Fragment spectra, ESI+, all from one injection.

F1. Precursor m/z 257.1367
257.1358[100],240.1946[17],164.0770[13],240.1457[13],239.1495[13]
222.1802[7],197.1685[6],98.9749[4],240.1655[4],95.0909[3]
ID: Not annotated. RT 0.5 min.

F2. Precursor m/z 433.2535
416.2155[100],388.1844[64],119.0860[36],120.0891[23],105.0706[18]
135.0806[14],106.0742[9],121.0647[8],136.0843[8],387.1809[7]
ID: Small ions: 119.0860 C9H11+, 105.0706 C8H9+. Formula candidates: C20H37N2O8+ (88% of fragment height). RT 0.6 min.

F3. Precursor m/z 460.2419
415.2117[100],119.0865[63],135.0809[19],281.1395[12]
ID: Small ions: 119.0865 C9H11+. Formula candidates: C24H34N3O6+ (96% of fragment height); C22H39NO7P+ (100% of fragment height). RT 0.7 min.

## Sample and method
Source: Homo sapiens
Method: positive mode
Run type: standard
Material: lipid standards
Dataset: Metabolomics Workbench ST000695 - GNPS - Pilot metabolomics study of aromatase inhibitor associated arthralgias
